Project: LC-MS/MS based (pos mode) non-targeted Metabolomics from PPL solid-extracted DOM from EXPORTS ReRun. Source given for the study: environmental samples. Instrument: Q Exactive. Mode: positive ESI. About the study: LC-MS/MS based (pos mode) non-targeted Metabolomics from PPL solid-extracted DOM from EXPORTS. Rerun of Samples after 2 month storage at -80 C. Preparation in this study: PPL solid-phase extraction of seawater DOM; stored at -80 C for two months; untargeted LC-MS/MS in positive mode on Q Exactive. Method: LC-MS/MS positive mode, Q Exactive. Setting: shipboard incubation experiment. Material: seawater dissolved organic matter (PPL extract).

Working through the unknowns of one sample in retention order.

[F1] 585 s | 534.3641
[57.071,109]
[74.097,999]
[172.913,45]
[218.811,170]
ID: Small ions: 74.097 C4H12N+. Tentative formulas, best first: C27H52NO9+, score 0.10.

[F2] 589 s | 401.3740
[57.071,79] "C4H9+"
[74.097,999] "C4H12N+"
[183.162,48]
[343.131,110]
ID: Ion formula probably C23H49N2O3+.

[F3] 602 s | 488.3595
[57.071,711] "C4H9+ (*C(C)(C)C)"
[87.045,77] "C4H7O2+"
[89.060,999]
[93.071,42] "C7H9+"
[121.065,569] "C8H9O+"
[133.086,497]
[147.080,125] "C10H11O+"
[149.097,48] "C10H13O+"
[165.091,286] "C10H13O2+"
[177.112,105]
[209.118,109] "C12H17O3+"
[233.190,228]
[277.216,269]
[359.206,141]
ID: [M+NH4]+ of C26H46O7, probably CC(C)(C)CC(C)(C)c1ccc(OCCOCCOCCOCCOCCOCCO)cc1. Likely class: Benzene and substituted derivatives.
Chance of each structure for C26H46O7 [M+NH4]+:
CC(C)(C)CC(C)(C)c1ccc(OCCOCCOCCOCCOCCOCCO)cc1, p=78%
not listed, p=22%
